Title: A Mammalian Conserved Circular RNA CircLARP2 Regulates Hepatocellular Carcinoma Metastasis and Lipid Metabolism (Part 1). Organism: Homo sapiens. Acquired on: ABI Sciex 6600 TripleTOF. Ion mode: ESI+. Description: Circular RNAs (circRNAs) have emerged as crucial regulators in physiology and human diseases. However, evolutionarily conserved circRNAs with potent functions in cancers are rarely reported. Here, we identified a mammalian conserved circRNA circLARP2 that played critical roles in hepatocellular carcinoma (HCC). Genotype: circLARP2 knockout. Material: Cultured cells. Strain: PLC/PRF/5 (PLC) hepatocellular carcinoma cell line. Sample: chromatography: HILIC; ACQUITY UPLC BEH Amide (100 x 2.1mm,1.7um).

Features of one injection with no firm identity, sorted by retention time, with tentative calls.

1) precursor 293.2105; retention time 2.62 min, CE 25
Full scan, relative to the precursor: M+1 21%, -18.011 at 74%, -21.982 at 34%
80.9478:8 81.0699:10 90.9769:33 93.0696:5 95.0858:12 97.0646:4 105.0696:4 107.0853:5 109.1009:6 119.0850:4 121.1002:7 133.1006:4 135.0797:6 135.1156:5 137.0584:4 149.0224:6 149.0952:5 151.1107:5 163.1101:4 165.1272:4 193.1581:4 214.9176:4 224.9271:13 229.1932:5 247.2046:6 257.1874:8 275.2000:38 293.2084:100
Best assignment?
Precursor loses H2O to 275.2000, CH2O2 to 247.2046. Low-mass fragments fit 165.1272 C11H17O+, 109.1009 C8H13+, 107.0853 C8H11+, 105.0696 C8H9+, 97.0646 C6H9O+, 95.0858 C7H11+, 93.0696 C7H9+, 81.0699 C6H9+. No confident formula. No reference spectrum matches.

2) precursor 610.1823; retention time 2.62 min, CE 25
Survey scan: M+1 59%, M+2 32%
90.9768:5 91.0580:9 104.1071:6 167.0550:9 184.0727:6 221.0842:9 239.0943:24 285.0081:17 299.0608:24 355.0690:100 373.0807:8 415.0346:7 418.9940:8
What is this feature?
Reads as siloxane background ion.

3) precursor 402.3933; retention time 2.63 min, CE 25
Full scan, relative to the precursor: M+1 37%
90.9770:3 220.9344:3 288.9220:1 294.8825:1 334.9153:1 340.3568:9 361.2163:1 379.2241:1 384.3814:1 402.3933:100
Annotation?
Ion formula C24H52NO3+; adduct and structure open. This scan alone may not settle the call.
Fragment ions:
- 402.3933: C24H52NO3+ precursor
- 340.3568: C22H46NO+ loss of C2H6O2
Structure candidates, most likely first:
- 2-[2-(2-hydroxyethoxy)ethyl-octadecylamino]ethanol, CCCCCCCCCCCCCCCCCCN(CCO)CCOCCO as [M+H]+: 0.10
- tris(2-hydroxyethyl)-octadecylazanium, CCCCCCCCCCCCCCCCCC[N+](CCO)(CCO)CCO as [M]+: 0.07
- CCCCCCCCCCCCCCCCCC[N+](CO)(CCO)CCCO as [M]+: 0.03
- none of these: 0.80

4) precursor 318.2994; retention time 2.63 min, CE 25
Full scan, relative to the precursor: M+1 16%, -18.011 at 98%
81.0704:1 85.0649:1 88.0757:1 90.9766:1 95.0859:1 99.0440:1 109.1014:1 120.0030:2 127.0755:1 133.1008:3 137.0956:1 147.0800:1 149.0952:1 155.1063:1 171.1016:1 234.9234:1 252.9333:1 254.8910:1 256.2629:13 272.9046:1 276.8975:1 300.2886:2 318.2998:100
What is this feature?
Likely formula C18H39NO3 ([M+H]+, ion C18H40NO3+).
Fragment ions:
- 318.2998: C18H40NO3+ precursor
- 256.2629: C16H34NO+ loss of C2H6O2
- 155.1063: C9H15O2+
- 137.0956: C9H13O+
- 133.1008: C10H13+
- 127.0755: C7H11O2+
- 109.1014: C8H13+
- 99.0440: C5H7O2+
- 95.0859: C7H11+
- 88.0757: C4H10NO+
- 85.0649: C5H9O+
- 81.0704: C6H9+

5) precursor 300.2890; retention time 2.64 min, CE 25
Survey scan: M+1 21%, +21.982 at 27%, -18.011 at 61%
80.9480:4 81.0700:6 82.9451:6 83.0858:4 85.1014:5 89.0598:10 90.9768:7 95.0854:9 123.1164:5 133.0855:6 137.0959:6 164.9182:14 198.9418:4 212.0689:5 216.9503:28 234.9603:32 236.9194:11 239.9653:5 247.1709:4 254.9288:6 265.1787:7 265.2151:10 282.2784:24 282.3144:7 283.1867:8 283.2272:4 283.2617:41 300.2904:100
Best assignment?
Ion formula C18H38NO2+; adduct and structure open.

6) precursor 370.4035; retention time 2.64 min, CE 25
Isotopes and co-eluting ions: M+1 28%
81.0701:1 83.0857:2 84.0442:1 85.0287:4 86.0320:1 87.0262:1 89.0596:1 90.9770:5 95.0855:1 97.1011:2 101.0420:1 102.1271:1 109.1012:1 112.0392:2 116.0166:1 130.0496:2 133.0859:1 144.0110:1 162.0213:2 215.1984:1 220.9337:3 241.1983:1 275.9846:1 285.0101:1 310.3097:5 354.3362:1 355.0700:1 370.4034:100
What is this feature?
Low-mass fragments fit 133.0859 C6H13O3+, 130.0496 C5H8NO3+, 112.0392 C5H6NO2+, 109.1012 C8H13+, 97.1011 C7H13+, 95.0855 C7H11+, 89.0596 C4H9O2+, 85.0287 C4H5O2+, 84.0442 C4H6NO+, 83.0857 C6H11+, 81.0701 C6H9+. No confident formula. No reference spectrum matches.

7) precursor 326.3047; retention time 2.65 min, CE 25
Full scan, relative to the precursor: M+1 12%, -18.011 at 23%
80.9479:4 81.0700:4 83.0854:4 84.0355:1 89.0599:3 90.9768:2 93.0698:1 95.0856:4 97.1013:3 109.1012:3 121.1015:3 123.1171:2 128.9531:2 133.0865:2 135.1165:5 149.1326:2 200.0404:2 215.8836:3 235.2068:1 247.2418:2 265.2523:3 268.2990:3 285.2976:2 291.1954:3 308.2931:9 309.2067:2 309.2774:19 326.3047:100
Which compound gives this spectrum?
Ion formula C20H40NO2+; adduct and structure open.

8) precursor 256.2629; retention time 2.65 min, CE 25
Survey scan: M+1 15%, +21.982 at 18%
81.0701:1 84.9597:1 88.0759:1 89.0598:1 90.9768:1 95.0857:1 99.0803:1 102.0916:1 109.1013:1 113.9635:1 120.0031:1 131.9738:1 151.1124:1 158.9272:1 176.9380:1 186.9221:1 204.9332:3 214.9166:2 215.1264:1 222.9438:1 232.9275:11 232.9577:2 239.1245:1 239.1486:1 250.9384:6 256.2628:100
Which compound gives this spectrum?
Ion formula C16H34NO+; adduct and structure open. This scan alone may not settle the call.

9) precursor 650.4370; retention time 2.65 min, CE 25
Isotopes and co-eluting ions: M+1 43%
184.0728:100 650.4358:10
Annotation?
Likely the lipid PC 25:1;O (C33H64NO9P, [M+H]+).
Fragment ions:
- 650.4358: C33H65NO9P+ precursor
- 184.0728: C5H15NO4P+

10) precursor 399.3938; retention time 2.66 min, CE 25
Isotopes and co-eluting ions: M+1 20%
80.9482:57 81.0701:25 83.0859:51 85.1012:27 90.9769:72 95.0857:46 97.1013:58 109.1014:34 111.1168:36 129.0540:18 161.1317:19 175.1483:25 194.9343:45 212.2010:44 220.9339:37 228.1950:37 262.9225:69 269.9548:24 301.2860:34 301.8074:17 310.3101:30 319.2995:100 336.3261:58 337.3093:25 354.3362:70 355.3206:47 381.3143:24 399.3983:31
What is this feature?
Tentative composition C24H51N2O2+. This ion alone may not settle the call.
Fragment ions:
- 399.3983: C24H51N2O2+ precursor
- 354.3362: C22H44NO2+ loss of C2H7N
- 336.3261: C22H42NO+ loss of C2H9NO
- 310.3101: C20H40NO+ loss of C4H11NO
- 301.2860: C17H37N2O2+ loss of C7H14
- 228.1950: C13H26NO2+
- 212.2010: C13H26NO+
- 175.1483: C13H19+
- 161.1317: C12H17+
- 111.1168: C8H15+
- 109.1014: C8H13+
- 97.1013: C7H13+
- 95.0857: C7H11+
- 85.1012: C6H13+
- 83.0859: C6H11+
- 81.0701: C6H9+

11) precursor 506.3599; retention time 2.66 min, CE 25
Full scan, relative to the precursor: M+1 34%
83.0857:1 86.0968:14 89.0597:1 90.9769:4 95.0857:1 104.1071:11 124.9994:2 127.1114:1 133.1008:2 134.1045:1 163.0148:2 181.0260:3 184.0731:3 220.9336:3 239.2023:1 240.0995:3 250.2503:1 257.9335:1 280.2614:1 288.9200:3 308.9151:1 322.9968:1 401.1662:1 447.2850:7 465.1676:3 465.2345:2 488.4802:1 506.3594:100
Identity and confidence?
A weak lead: LPC O-18:2, C26H52NO6P, [M+H]+.
Fragment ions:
- 506.3594: C26H53NO6P+ precursor
- 240.0995: C8H19NO5P+
- 184.0731: C5H15NO4P+
- 181.0260: C5H10O5P+
- 163.0148: C5H8O4P+
- 133.1008: C10H13+
- 127.1114: C8H15O+
- 124.9994: C2H6O4P+
- 104.1071: C5H14NO+
- 95.0857: C7H11+
- 86.0968: C5H12N+
- 83.0857: C6H11+

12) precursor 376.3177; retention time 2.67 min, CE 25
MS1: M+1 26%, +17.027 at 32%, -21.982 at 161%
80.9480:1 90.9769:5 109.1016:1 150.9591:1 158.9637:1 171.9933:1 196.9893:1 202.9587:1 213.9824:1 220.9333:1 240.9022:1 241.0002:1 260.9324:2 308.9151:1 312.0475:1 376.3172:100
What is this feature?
Ion formula C22H43NNaO2+; adduct and structure open. This ion alone may not settle the call.

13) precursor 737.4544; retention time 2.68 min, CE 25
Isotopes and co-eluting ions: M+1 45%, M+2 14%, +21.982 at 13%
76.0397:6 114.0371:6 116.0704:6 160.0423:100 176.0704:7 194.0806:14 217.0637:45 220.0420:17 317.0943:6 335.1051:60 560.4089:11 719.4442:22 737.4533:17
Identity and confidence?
Precursor loses H2O to 719.4442. Low-mass fragments fit 116.0704 C5H10NO2+, 76.0397 C2H6NO2+. No confident formula. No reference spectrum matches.

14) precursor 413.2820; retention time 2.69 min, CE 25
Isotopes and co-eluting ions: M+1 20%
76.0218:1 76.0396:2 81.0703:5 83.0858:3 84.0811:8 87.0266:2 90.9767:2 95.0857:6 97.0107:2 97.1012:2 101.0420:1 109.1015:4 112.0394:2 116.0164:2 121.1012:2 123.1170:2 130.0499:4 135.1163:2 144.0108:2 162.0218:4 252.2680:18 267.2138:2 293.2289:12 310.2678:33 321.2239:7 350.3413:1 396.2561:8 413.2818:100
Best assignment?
Precursor loses NH3 to 396.2561. Low-mass fragments fit 130.0499 C5H8NO3+, 123.1170 C9H15+, 121.1012 C9H13+, 112.0394 C5H6NO2+, 109.1015 C8H13+, 97.1012 C7H13+, 95.0857 C7H11+, 84.0811 C5H10N+, 83.0858 C6H11+, 81.0703 C6H9+, 76.0396 C2H6NO2+. No confident formula. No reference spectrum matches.

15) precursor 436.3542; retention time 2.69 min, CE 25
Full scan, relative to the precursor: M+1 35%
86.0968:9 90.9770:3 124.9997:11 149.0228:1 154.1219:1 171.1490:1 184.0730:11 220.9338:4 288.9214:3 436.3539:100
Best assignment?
[M+H]+ of C23H50NO4P; probably 2-[hydroxy(octadecoxy)phosphoryl]oxyethyl-trimethylazanium, CCCCCCCCCCCCCCCCCCOP(=O)([O-])OCC[N+](C)(C)C or a near isomer.
Fragment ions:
- 436.3539: C23H51NO4P+ precursor
- 184.0730: C5H15NO4P+
- 154.1219: C9H16NO+
- 124.9997: C2H6O4P+
- 86.0968: C5H12N+
Structure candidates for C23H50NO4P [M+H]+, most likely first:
- 2-[hydroxy(octadecoxy)phosphoryl]oxyethyl-trimethylazanium, CCCCCCCCCCCCCCCCCCOP(=O)([O-])OCC[N+](C)(C)C: 0.71
- none of these: 0.29

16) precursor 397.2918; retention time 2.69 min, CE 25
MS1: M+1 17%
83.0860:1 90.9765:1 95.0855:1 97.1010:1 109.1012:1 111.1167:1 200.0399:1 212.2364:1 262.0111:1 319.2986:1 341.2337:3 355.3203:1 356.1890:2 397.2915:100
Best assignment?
Low-mass fragments fit 111.1167 C8H15+, 109.1012 C8H13+, 97.1010 C7H13+, 95.0855 C7H11+, 83.0860 C6H11+. No confident formula. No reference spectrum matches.

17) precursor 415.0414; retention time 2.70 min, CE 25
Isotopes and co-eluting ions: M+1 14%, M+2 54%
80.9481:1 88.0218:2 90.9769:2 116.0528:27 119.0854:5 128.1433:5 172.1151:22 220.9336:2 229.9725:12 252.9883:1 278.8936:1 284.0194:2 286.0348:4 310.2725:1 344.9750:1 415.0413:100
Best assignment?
Low-mass fragments fit 128.1433 C8H18N+, 119.0854 C9H11+. No confident formula. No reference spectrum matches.

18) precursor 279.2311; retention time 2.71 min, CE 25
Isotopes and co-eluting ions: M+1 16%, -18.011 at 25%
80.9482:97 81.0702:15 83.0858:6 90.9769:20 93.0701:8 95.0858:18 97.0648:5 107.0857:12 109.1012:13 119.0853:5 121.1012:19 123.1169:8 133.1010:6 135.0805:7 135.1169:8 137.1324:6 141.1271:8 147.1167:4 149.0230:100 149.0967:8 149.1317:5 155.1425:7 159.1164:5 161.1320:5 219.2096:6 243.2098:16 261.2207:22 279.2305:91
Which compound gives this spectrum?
Ion formula C18H31O2+; adduct and structure open.

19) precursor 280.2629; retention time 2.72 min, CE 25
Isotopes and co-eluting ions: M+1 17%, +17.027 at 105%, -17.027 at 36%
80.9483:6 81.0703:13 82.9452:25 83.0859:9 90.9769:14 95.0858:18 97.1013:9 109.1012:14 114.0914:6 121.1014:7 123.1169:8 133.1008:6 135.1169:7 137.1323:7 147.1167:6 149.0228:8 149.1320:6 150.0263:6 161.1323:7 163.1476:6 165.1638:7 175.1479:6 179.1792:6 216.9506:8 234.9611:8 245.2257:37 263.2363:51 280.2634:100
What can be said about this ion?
Likely the lipid FA 18:2 amide (C18H33NO, [M+H]+).
Fragment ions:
- 280.2634: C18H34NO+ precursor
- 263.2363: C18H31O+ loss of NH3
- 245.2257: C18H29+ loss of H2O + NH3
- 179.1792: C13H23+
- 165.1638: C12H21+
- 163.1476: C12H19+
- 149.1320: C11H17+
- 147.1167: C11H15+
- 137.1323: C10H17+
- 135.1169: C10H15+
- 133.1008: C10H13+
- 123.1169: C9H15+
- 121.1014: C9H13+
- 114.0914: C6H12NO+
- 109.1012: C8H13+
- 97.1013: C7H13+
- 95.0858: C7H11+
- 83.0859: C6H11+
- 81.0703: C6H9+
